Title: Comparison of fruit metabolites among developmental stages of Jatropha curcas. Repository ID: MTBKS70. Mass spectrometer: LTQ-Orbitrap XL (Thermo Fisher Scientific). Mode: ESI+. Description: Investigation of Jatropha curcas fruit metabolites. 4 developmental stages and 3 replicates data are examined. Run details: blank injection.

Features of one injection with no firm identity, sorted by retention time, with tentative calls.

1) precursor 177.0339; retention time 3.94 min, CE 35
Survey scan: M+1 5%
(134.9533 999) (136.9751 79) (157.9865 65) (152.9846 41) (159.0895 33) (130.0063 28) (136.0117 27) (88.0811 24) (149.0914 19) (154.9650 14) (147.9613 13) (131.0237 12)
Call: Likely inorganic or metal-containing ion. This scan alone may not settle the call. (p = 0.78)

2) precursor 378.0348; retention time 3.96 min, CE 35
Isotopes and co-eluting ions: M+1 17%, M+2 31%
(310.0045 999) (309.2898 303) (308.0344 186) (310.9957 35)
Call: Likely inorganic or metal-containing ion. This scan alone may not settle the call. (p = 0.78)

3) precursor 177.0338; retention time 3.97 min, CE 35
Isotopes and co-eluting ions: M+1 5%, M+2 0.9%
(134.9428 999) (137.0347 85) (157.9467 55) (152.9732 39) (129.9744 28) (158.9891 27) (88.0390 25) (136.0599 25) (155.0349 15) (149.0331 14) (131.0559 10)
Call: Likely inorganic or metal-containing ion. This scan alone may not settle the call. (p = 0.78)

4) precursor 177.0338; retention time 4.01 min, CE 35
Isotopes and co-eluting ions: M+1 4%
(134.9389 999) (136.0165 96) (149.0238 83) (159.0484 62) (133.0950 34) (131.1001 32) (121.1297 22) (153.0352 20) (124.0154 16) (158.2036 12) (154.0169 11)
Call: Likely inorganic or metal-containing ion. This scan alone may not settle the call. (p = 0.78)

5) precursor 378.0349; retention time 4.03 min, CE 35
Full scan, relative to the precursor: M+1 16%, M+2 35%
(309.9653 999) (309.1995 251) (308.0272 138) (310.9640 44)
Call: Likely inorganic or metal-containing ion. This scan alone may not settle the call. (p = 0.78)

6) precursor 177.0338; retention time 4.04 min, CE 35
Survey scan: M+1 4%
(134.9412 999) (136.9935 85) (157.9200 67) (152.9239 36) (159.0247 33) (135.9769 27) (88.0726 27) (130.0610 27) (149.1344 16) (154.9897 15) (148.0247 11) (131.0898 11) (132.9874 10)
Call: Likely inorganic or metal-containing ion. This scan alone may not settle the call. (p = 0.78)

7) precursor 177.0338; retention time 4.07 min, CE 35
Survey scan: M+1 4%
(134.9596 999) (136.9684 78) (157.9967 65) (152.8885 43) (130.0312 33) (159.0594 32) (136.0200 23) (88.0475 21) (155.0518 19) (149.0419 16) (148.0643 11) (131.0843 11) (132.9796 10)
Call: Likely inorganic or metal-containing ion. This scan alone may not settle the call. (p = 0.78)

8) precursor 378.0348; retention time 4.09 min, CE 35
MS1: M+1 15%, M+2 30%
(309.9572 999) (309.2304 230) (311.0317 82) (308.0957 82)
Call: Likely inorganic or metal-containing ion. This scan alone may not settle the call. (p = 0.78)

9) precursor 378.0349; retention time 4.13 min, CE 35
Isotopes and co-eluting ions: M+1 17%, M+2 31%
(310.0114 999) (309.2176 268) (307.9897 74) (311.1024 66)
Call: Likely inorganic or metal-containing ion. This scan alone may not settle the call. (p = 0.78)

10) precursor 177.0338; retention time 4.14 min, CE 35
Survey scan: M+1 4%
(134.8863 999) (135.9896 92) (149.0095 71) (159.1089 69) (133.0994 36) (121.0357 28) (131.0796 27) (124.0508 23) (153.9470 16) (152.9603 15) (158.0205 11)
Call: Likely inorganic or metal-containing ion. This scan alone may not settle the call. (p = 0.78)

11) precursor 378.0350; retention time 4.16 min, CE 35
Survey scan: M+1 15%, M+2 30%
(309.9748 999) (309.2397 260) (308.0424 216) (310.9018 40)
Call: Likely inorganic or metal-containing ion. This scan alone may not settle the call. (p = 0.78)

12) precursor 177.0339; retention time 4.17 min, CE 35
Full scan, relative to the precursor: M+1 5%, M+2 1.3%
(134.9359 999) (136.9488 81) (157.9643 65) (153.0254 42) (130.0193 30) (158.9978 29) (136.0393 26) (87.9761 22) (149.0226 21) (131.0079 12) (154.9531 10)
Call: Likely inorganic or metal-containing ion. This scan alone may not settle the call. (p = 0.78)

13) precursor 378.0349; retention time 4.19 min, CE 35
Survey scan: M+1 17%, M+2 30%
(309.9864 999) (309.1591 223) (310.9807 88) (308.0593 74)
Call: Likely inorganic or metal-containing ion. (p = 0.80)

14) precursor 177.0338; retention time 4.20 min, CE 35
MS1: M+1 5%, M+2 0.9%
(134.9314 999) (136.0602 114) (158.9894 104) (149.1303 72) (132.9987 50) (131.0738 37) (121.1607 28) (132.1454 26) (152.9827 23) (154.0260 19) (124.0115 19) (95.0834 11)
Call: Likely inorganic or metal-containing ion. This scan alone may not settle the call. (p = 0.78)

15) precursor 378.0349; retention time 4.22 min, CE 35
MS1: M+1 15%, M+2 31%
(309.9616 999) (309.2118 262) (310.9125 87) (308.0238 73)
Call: Likely inorganic or metal-containing ion. (p = 0.80)

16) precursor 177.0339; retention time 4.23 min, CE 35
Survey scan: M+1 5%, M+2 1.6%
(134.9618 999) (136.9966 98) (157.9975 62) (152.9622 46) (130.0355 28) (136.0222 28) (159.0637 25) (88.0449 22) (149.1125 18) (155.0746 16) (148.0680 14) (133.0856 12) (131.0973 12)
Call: Likely inorganic or metal-containing ion. This scan alone may not settle the call. (p = 0.78)

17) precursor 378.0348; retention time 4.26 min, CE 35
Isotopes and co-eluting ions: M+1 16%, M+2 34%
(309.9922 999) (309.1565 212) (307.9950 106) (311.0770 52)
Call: Likely inorganic or metal-containing ion. This scan alone may not settle the call. (p = 0.78)

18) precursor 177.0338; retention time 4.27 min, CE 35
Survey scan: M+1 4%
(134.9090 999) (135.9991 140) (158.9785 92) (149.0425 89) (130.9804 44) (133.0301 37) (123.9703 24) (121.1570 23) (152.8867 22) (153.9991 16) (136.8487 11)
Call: Likely inorganic or metal-containing ion. This scan alone may not settle the call. (p = 0.78)

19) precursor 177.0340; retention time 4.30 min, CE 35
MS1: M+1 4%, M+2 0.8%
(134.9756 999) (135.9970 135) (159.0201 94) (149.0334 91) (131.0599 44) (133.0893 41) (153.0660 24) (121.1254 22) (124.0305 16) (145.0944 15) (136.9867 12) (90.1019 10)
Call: Likely inorganic or metal-containing ion. This scan alone may not settle the call. (p = 0.78)

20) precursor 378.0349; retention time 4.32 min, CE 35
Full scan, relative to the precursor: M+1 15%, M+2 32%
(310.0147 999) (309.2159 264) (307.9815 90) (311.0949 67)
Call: Likely inorganic or metal-containing ion. This scan alone may not settle the call. (p = 0.78)

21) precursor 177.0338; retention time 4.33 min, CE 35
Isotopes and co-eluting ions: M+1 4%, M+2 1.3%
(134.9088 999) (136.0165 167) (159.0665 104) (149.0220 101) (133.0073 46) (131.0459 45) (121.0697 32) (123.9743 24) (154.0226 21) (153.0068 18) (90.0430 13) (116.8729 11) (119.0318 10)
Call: Likely inorganic or metal-containing ion. This scan alone may not settle the call. (p = 0.78)

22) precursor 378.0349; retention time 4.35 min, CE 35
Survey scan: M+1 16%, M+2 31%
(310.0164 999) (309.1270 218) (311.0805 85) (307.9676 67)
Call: Likely inorganic or metal-containing ion. This scan alone may not settle the call. (p = 0.78)
